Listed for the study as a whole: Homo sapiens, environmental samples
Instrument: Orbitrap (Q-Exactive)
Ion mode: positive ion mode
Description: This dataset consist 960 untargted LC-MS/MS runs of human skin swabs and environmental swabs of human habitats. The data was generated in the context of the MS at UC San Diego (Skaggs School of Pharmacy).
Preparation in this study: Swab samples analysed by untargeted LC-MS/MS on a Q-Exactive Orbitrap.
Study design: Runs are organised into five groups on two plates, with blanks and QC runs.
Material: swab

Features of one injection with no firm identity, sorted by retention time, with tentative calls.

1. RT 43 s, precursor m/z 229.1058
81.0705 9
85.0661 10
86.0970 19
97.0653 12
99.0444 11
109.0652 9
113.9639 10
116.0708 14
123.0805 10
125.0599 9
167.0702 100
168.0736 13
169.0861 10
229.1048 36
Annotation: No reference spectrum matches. No formula scored well. Fragments with one fitting formula: 125.0599 C7H9O2+, 109.0652 C7H9O+, 99.0444 C5H7O2+, 97.0653 C6H9O+, 86.0970 C5H12N+, 81.0705 C6H9+.

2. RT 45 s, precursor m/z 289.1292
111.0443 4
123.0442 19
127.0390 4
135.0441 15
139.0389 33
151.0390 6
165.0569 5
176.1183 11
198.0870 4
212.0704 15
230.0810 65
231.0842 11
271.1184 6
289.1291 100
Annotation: C14H17N4O3+; most likely C14H16N4O3 as [M+H]+. No structure assigned. (p = 0.77).
Peak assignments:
111.0443 C6H7O2+ (C8H10N4O lost)
123.0442 C7H7O2+ (C7H10N4O lost)
127.0390 C6H7O3+ (C8H10N4 lost)
135.0441 C8H7O2+ (C6H10N4O lost)
139.0389 C7H7O3+ (C7H10N4 lost)
151.0390 C8H7O3+ (C6H10N4 lost)
176.1183 C10H14N3+ (C4H3NO3 lost)
198.0870 C8H12N3O3+ (C6H5N lost)
212.0704 C13H10NO2+ (CH7N3O lost)
230.0810 C13H12NO3+ (CH5N3 lost)
271.1184 C14H15N4O2+ (H2O lost)
289.1291 C14H17N4O3+ (precursor)

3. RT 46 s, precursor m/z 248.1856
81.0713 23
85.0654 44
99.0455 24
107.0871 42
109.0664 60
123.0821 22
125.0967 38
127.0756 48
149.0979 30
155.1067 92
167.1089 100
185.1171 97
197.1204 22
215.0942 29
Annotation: C12H26NO4+; most likely C12H22O4 as [M+NH4]+. No structure assigned.

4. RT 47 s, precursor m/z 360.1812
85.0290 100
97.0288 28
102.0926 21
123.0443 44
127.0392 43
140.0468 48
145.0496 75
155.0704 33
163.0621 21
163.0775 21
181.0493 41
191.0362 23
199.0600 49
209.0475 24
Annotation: Ion formula probably C20H26NO5+. This scan alone may not settle the call. (p = 0.73).
Peak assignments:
85.0290 C4H5O2+
97.0288 C5H5O2+
123.0443 C7H7O2+
127.0392 C6H7O3+
140.0468 C7H8O3+•
145.0496 C6H9O4+
155.0704 C8H11O3+
163.0621 C9H9NO2+•
181.0493 C9H9O4+ (C11H17NO lost)
199.0600 C9H11O5+ (C11H15N lost)

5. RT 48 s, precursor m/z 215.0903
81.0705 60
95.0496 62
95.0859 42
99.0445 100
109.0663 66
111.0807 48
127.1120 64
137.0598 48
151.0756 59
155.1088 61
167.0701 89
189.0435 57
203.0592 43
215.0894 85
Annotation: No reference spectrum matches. No formula scored well. Mass differences fit CH2O2 + H2O to 151.0756. Fragments with one fitting formula: 127.1120 C8H15O+, 111.0807 C7H11O+, 99.0445 C5H7O2+, 95.0859 C7H11+, 95.0496 C6H7O+, 81.0705 C6H9+.

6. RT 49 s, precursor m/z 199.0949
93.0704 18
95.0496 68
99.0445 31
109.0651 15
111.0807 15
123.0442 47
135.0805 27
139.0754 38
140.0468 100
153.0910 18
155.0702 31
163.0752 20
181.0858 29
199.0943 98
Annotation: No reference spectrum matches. No formula scored well. Mass differences fit H2O to 181.0858, 2 H2O to 163.0752. Fragments with one fitting formula: 123.0442 C7H7O2+, 111.0807 C7H11O+, 109.0651 C7H9O+, 99.0445 C5H7O2+.

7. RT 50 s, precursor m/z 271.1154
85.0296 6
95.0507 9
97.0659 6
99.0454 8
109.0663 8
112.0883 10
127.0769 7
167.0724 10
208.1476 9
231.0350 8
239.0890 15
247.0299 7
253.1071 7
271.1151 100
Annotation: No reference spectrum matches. No formula scored well. Mass differences fit CH4O to 239.0890.

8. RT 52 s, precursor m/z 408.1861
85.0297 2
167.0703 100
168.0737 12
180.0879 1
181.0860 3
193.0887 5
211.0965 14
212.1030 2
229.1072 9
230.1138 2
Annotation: Tentatively COc1cc(CC(O)CO)cc(OC)c1OC1OC(CO)C(O)C(O)C1O or a related isomer (C17H26O10, [M+NH4]+). (p = 0.53).
Peak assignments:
167.0703 C9H11O3+
211.0965 C11H15O4+ (C6H15NO6 lost)
229.1072 C11H17O5+ (C6H13NO5 lost)
Ranked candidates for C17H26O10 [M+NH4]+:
COc1cc(CC(O)CO)cc(OC)c1OC1OC(CO)C(O)C(O)C1O: 53%
Todatriol glucoside, COc1cc(CC(O)COC2OC(CO)C(O)C(O)C2O)cc(O)c1OC: 10%
COc1cc(CC(O)COC2OC(CO)C(O)C(O)C2O)cc(OC)c1O: 6%
other: 31%

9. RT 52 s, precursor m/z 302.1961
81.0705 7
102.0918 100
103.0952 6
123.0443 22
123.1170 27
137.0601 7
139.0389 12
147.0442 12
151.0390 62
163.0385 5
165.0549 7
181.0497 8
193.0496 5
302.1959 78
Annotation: Likely CC1(C)CC(OC(=O)CCC(=O)O)CC(C)(C)N1CCO (C15H27NO5, [M+H]+). (p = 0.70).
Peak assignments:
81.0705 C6H9+
102.0918 C5H12NO+
123.0443 C7H7O2+ (C8H21NO3 lost)
123.1170 C9H15+ (C6H13NO5 lost)
137.0601 C8H9O2+ (C7H19NO3 lost)
139.0389 C7H7O3+ (C8H21NO2 lost)
147.0442 C9H7O2+ (C6H21NO3 lost)
151.0390 C8H7O3+ (C7H21NO2 lost)
163.0385 C9H7O3+ (C6H21NO2 lost)
165.0549 C9H9O3+ (C6H19NO2 lost)
302.1959 C15H28NO5+ (precursor)
Ranked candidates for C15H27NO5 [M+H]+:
CC1(C)CC(OC(=O)CCC(=O)O)CC(C)(C)N1CCO: 70%
other: 30%

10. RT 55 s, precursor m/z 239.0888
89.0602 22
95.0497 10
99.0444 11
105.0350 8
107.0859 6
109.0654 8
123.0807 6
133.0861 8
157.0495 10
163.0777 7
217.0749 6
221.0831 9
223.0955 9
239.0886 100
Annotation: Ion formula probably C10H16NaO5+. This scan alone may not settle the call.

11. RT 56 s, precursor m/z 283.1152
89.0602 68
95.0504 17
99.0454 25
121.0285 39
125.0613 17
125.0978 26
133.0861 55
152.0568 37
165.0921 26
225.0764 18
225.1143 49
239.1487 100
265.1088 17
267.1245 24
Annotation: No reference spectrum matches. No formula scored well. Fragments with one fitting formula: 89.0602 C4H9O2+.

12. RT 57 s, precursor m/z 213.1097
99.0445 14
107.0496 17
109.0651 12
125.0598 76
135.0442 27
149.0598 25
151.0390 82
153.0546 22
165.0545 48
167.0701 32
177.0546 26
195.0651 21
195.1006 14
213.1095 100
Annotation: Ion formula probably C9H18NaO4+. The call may need more than this one scan.

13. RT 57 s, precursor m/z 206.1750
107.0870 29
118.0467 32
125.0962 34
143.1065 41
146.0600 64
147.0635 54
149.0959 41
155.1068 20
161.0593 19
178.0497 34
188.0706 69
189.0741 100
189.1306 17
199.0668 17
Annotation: Ion formula probably C10H24NO3+. Much of the strong signal is not assigned to this ion.

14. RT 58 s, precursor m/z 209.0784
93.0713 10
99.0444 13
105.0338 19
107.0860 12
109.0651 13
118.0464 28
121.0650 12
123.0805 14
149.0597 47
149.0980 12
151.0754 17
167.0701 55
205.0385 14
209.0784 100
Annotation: C9H14NaO4+; most likely C9H14O4 as [M+Na]+. No structure assigned. This scan alone may not settle the call. (p = 0.81).
Peak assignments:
99.0444 C5H7O2+ (C4H7NaO2 lost)
105.0338 C7H5O+ (C2H9NaO3 lost)
107.0860 C8H11+ (CH3NaO4 lost)
109.0651 C7H9O+ (C2H5NaO3 lost)
121.0650 C8H9O+ (CH5NaO3 lost)
149.0597 C9H9O2+ (H5NaO2 lost)
151.0754 C9H11O2+ (H3NaO2 lost)
167.0701 C9H11O3+ (H3NaO lost)
209.0784 C9H14NaO4+ (precursor)

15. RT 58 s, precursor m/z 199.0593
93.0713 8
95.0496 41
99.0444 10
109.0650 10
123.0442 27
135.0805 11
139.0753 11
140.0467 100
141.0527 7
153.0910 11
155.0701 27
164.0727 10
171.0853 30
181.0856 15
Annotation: Tentatively Syringic acid, COc1cc(C(=O)O)cc(OC)c1O or a related isomer (C9H10O5, [M+H]+). (p = 0.53).
Peak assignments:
95.0496 C6H7O+ (C3H4O4 lost)
99.0444 C5H7O2+ (C4H4O3 lost)
109.0650 C7H9O+ (C2H2O4 lost)
123.0442 C7H7O2+ (C2H4O3 lost)
140.0467 C7H8O3+•
155.0701 C8H11O3+ (CO2 lost)
Ranked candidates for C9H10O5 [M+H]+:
Syringic acid, COc1cc(C(=O)O)cc(OC)c1O: 33%
3-Hydroxy-4,5-dimethoxybenzoic acid, COc1cc(C(=O)O)cc(O)c1OC: 16%
other: 51%

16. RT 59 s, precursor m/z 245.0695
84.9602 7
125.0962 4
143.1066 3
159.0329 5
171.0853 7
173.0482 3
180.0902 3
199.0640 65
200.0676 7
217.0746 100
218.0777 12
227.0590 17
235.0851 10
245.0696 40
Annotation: Reads as metal adduct ion. (p = 0.85)

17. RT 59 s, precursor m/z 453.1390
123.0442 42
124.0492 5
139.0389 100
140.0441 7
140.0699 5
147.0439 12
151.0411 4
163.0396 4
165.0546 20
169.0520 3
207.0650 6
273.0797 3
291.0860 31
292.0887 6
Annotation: Tentatively Catechin 7-O-glucopyranoside, OCC1OC(Oc2cc(O)c3c(c2)OC(c2ccc(O)c(O)c2)C(O)C3)C(O)C(O)C1O or a related isomer (C21H24O11, [M+H]+). (p = 0.50).
Peak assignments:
123.0442 C7H7O2+
139.0389 C7H7O3+
147.0439 C9H7O2+
165.0546 C9H9O3+
207.0650 C11H11O4+
291.0860 C15H15O6+ (C6H10O5 lost)
Ranked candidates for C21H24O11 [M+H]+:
Catechin 7-O-glucopyranoside, OCC1OC(Oc2cc(O)c3c(c2)OC(c2ccc(O)c(O)c2)C(O)C3)C(O)C(O)C1O: 50%
Catechin-5-O-glucoside, OCC1OC(Oc2cc(O)cc3c2CC(O)C(c2ccc(O)c(O)c2)O3)C(O)C(O)C1O: 17%
Catechin 4'-O-glucopyranoside, OCC1OC(Oc2ccc(C3Oc4cc(O)cc(O)c4CC3O)cc2O)C(O)C(O)C1O: 7%
Catechin 3'-glucoside, OCC1OC(Oc2cc(C3Oc4cc(O)cc(O)c4CC3O)ccc2O)C(O)C(O)C1O: 5%
other: 21%

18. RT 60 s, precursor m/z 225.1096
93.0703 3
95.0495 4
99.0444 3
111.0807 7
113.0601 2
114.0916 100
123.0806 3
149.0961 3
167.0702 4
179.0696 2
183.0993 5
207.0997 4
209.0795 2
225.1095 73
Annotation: Ion formula probably C10H18NaO4+. Much of the strong signal is not assigned to this ion.

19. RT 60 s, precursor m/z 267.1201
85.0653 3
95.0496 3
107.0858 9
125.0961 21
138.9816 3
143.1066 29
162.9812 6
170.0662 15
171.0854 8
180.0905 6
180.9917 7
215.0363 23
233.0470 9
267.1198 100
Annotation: Ion formula probably C12H20NaO5+. This scan alone may not settle the call.

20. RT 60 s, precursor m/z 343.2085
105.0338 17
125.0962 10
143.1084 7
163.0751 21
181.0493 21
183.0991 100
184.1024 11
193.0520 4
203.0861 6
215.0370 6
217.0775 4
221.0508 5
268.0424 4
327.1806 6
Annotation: Ion formula probably C16H32NaO6+. (p = 0.85).
Peak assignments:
105.0338 C7H5O+
163.0751 C10H11O2+ (C6H21NaO4 lost)
183.0991 C8H16NaO3+ (C8H16O3 lost)

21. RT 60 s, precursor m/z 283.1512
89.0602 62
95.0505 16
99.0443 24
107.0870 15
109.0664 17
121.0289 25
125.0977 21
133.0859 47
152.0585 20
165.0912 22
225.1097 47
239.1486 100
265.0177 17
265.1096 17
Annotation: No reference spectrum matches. No formula scored well. Fragments with one fitting formula: 99.0443 C5H7O2+, 89.0602 C4H9O2+.

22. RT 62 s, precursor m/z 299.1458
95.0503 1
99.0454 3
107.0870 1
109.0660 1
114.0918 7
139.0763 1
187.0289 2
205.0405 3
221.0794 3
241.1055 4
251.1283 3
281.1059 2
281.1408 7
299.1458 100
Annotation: Ion formula probably C13H24NaO6+. This scan alone may not settle the call.

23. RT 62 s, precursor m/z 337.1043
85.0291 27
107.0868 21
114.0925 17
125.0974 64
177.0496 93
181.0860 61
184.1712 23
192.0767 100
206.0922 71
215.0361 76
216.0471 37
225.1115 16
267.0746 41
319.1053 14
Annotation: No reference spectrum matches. No formula scored well. Fragments with one fitting formula: 85.0291 C4H5O2+.

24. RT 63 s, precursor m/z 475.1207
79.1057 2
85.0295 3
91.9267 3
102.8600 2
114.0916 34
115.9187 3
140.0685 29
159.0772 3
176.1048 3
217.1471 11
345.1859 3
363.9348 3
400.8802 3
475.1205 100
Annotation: The ion is C21H24NaO11+. This ion alone may not settle the call.

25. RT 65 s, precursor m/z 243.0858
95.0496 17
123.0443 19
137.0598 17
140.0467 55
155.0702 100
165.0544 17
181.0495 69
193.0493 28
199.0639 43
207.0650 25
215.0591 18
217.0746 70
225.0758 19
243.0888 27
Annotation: Tentatively 2,3-dihydroxy-1-(4-hydroxy-3,5-dimethoxyphenyl)propan-1-one, COc1cc(C(=O)C(O)CO)cc(OC)c1O (C11H14O6, [M+H]+). (p = 0.57).
Peak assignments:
95.0496 C6H7O+ (C5H8O5 lost)
123.0443 C7H7O2+ (C4H8O4 lost)
137.0598 C8H9O2+ (C3H6O4 lost)
140.0467 C7H8O3+•
155.0702 C8H11O3+ (C3H4O3 lost)
165.0544 C9H9O3+ (C2H6O3 lost)
181.0495 C9H9O4+ (C2H6O2 lost)
193.0493 C10H9O4+ (CH6O2 lost)
207.0650 C11H11O4+ (2 H2O lost)
225.0758 C11H13O5+ (H2O lost)
243.0888 C11H15O6+ (precursor)
Ranked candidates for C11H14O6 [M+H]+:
2,3-dihydroxy-1-(4-hydroxy-3,5-dimethoxyphenyl)propan-1-one, COc1cc(C(=O)C(O)CO)cc(OC)c1O: 57%
methyl 2-hydroxy-2-(4-hydroxy-3,5-dimethoxyphenyl)acetate, COC(=O)C(O)c1cc(OC)c(O)c(OC)c1: 4%
syringylglycerol, COc1cc(C(=O)OCCO)cc(OC)c1O: 3%
other: 36%

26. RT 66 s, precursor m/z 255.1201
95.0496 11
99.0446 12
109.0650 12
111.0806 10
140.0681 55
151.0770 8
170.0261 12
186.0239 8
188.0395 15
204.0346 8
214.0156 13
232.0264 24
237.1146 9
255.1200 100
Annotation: Ion formula probably C11H20NaO5+. This ion alone may not settle the call.

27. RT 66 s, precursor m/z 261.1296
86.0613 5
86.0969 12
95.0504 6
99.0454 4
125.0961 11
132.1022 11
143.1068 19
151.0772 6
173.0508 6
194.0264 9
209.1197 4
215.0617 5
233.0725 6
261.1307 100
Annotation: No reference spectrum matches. No formula scored well.

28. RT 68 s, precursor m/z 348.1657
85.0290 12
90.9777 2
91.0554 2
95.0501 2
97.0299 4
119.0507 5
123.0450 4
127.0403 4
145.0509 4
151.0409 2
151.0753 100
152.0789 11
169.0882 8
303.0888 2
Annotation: C15H26NO8+; most likely C15H22O8 as [M+NH4]+. No structure assigned. This scan alone may not settle the call. (p = 0.74).
Peak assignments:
85.0290 C4H5O2+
151.0753 C9H11O2+ (C6H15NO6 lost)

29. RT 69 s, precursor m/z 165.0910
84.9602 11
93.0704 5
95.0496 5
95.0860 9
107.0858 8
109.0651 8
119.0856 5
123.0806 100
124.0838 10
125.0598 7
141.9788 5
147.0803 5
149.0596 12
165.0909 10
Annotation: C10H13O2+; most likely C10H12O2 as [M+H]+. No structure assigned. (p = 0.83).
Peak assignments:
93.0704 C7H9+ (C3H4O2 lost)
95.0496 C6H7O+ (C4H6O lost)
95.0860 C7H11+ (C3H2O2 lost)
107.0858 C8H11+ (C2H2O2 lost)
109.0651 C7H9O+ (C3H4O lost)
119.0856 C9H11+ (CH2O2 lost)
125.0598 C7H9O2+ (C3H4 lost)
147.0803 C10H11O+ (H2O lost)
149.0596 C9H9O2+ (CH4 lost)
165.0909 C10H13O2+ (precursor)
